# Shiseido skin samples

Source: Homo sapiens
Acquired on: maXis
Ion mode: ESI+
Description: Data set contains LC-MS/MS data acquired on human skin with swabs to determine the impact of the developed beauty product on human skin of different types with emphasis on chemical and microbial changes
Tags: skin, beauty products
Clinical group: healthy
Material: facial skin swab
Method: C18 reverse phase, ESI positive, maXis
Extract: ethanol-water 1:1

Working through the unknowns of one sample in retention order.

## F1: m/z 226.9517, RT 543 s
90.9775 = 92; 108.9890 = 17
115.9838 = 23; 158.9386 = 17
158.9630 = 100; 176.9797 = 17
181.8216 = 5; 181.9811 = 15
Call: Reads as salt cluster ion (C3HO4F3Na3+). This scan alone may not settle the call.

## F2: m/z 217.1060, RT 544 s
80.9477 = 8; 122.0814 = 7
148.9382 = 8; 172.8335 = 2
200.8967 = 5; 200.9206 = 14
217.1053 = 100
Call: Reads as inorganic or metal-containing ion. This scan alone may not settle the call.

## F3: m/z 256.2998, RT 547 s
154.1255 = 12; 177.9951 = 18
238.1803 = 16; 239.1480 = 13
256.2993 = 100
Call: Best ion formula, uncertain: C17H38N+.

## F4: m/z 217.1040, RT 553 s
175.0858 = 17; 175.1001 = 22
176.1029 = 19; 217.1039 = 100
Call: Reads as inorganic or metal-containing ion. This scan alone may not settle the call.

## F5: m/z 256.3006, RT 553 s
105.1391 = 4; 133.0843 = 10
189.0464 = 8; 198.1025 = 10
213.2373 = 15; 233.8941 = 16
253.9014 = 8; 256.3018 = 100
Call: Best ion formula, uncertain: C17H38N+.

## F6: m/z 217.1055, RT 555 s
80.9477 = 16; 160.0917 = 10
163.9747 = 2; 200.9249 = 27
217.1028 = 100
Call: Reads as inorganic or metal-containing ion. This scan alone may not settle the call.

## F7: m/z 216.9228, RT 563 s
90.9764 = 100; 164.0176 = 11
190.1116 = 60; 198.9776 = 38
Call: Best ion formula, uncertain: C5H4Cl3O3+.

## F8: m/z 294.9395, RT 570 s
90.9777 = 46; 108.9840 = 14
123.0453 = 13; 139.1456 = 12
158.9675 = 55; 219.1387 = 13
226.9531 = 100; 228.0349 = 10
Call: Reads as salt cluster ion (C4O4F6Na3+).

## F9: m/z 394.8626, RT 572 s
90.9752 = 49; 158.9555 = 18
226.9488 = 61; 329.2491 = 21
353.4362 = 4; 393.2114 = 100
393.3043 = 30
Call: Reads as inorganic or metal-containing ion. This scan alone may not settle the call.

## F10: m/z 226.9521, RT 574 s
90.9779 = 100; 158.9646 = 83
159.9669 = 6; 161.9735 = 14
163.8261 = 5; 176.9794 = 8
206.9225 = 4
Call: Reads as salt cluster ion (C3H3O6Na4+). This scan alone may not settle the call.

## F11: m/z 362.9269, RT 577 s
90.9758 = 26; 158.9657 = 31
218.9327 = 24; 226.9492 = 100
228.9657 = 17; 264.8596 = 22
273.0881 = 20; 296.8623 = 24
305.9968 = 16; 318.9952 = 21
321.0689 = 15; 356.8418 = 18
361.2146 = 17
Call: Reads as inorganic or metal-containing ion. This scan alone may not settle the call.

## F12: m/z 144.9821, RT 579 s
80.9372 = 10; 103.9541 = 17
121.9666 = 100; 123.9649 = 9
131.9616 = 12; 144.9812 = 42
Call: Reads as inorganic or metal-containing ion.

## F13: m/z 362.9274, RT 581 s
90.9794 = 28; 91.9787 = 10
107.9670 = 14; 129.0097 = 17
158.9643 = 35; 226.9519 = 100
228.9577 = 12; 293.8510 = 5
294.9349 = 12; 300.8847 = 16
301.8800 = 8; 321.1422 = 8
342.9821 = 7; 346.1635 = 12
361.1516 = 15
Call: Reads as inorganic or metal-containing ion.

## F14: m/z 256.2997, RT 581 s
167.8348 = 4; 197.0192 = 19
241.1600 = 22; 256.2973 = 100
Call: Best ion formula, uncertain: C17H38N+.

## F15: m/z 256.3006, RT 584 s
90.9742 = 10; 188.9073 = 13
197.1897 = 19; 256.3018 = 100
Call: Best ion formula, uncertain: C17H38N+.

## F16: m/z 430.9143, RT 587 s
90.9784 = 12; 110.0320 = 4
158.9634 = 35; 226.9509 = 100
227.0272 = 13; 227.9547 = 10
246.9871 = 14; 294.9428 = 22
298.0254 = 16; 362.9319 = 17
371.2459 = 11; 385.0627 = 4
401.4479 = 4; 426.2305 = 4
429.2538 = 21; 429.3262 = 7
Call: Reads as inorganic or metal-containing ion.

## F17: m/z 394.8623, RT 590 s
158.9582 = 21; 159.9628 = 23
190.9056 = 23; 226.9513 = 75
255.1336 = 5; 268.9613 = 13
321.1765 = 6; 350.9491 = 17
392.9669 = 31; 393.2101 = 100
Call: Reads as inorganic or metal-containing ion. This scan alone may not settle the call.

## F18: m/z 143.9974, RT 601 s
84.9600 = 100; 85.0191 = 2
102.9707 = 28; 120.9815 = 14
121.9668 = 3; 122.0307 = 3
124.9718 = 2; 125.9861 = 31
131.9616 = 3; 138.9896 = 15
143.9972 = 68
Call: Reads as inorganic or metal-containing ion.
